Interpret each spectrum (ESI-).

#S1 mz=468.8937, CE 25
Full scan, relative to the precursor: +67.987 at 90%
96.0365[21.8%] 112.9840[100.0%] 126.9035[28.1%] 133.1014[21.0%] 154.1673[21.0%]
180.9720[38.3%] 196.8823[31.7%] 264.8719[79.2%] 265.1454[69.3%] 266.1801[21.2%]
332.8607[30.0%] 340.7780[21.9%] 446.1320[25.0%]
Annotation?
Likely inorganic or metal-containing ion. Estimated probability 0.80. RT = 14.0 min

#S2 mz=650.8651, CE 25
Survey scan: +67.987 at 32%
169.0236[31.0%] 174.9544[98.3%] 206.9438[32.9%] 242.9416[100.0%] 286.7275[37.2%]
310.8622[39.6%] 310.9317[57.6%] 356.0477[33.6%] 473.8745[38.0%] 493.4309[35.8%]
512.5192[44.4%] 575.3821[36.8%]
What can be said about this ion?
Likely inorganic or metal-containing ion. Estimated probability 0.65. RT = 14.1 min

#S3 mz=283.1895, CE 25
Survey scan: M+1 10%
126.9035[7.7%] 144.8731[5.4%] 146.9815[9.0%] 170.9712[6.5%] 215.0068[9.0%]
221.1886[11.3%](C15H25O-) 239.1999[14.4%](C15H27O2-) 265.1795[26.6%](C16H25O3-) 283.1896[100.0%](C16H27O4- precursor)
Identity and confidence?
Tentative composition C16H27O4-. Estimated probability 0.89. RT = 14.1 min

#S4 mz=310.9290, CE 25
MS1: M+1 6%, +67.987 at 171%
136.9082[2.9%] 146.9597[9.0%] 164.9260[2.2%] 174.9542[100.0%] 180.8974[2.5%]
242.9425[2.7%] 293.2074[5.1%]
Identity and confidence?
Likely inorganic or metal-containing ion. Estimated probability 0.80. RT = 14.3 min

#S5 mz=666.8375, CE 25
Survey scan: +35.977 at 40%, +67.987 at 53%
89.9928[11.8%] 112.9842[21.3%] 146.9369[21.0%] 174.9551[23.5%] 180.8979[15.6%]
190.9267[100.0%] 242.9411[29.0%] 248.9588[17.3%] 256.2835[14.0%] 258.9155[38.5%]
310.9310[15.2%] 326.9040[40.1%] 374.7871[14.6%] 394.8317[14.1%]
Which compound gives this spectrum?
Likely inorganic or metal-containing ion. Estimated probability 0.80. RT = 14.6 min

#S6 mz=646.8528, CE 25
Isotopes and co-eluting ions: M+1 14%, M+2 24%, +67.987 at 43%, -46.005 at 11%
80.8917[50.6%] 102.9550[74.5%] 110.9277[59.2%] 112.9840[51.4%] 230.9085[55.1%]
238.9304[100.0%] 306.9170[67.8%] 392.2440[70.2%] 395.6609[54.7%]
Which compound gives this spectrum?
Likely inorganic or metal-containing ion. Estimated probability 0.65. RT = 14.6 min

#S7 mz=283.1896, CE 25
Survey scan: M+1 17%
87.9596[5.9%] 110.9187[6.1%] 126.9030[8.0%] 211.1662[5.9%] 221.1890[15.0%](C15H25O-)
239.1999[7.3%](C15H27O2-) 265.1788[19.8%](C16H25O3-) 283.1894[100.0%](C16H27O4- precursor)
What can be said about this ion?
Tentative composition C16H27O4-. Estimated probability 0.89. RT = 14.9 min

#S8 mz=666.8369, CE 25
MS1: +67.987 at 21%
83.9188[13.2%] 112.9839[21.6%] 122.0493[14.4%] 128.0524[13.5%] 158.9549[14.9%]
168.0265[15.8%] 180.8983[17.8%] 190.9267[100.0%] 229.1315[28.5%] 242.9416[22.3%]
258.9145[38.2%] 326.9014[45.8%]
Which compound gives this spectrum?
Likely inorganic or metal-containing ion. Estimated probability 0.65. RT = 15.0 min

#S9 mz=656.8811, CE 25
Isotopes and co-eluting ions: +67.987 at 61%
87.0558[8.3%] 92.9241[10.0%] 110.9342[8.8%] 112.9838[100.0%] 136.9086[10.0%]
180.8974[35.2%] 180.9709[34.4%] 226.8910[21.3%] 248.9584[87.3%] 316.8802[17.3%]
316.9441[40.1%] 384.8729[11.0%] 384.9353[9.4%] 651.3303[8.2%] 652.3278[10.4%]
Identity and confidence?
Likely inorganic or metal-containing ion. Estimated probability 0.80. RT = 15.2 min

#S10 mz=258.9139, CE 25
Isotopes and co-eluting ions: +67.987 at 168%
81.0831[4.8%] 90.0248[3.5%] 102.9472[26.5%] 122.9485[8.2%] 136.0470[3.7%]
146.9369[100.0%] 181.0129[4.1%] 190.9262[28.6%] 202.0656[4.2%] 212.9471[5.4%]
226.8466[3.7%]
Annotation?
Likely inorganic or metal-containing ion. Estimated probability 0.80. RT = 15.2 min

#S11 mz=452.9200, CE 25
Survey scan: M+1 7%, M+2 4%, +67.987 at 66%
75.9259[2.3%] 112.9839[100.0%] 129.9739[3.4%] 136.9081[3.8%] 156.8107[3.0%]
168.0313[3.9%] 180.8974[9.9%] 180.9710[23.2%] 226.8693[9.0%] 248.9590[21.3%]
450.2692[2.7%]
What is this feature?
Likely inorganic or metal-containing ion. Estimated probability 0.80. RT = 15.6 min

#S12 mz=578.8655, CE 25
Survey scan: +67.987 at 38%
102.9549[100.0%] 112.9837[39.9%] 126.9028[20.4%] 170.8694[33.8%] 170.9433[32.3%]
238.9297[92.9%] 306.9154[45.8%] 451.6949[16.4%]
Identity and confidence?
Likely inorganic or metal-containing ion. Estimated probability 0.80. RT = 15.9 min

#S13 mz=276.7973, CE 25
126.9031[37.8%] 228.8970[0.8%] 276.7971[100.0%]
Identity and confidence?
Likely inorganic or metal-containing ion. Estimated probability 0.65. RT = 15.9 min

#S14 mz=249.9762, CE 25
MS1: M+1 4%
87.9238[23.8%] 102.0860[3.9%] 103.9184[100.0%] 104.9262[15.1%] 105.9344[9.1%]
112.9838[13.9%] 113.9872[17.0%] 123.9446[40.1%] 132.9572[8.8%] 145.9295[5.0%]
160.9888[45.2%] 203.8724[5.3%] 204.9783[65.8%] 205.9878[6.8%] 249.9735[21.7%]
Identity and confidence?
Likely inorganic or metal-containing ion. Estimated probability 0.80. RT = 16.0 min

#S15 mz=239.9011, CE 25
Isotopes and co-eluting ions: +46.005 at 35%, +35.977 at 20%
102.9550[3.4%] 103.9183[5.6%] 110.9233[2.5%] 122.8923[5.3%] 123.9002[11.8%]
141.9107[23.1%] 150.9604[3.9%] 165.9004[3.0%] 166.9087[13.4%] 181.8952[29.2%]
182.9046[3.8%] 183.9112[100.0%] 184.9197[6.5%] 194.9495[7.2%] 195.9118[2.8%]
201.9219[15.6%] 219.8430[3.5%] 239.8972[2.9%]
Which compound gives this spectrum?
Likely inorganic or metal-containing ion. Estimated probability 0.80. RT = 16.4 min

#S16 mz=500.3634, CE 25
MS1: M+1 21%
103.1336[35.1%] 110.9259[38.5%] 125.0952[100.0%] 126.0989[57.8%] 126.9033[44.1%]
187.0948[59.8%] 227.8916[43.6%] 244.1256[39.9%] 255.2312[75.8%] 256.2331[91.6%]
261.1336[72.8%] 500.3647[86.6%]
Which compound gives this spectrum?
Composition C28H51O7-; not identified further. The selected precursor is its M+1 isotope peak. RT = 16.4 min

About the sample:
Source: Mus musculus
Mass spectrometer: Thermo Q Exactive Plus Orbitrap
Time: 16 weeks
Method: negative mode, reversed phase C18
Material: liver
Genotype: wild type
Treatment: normal diet
Sample: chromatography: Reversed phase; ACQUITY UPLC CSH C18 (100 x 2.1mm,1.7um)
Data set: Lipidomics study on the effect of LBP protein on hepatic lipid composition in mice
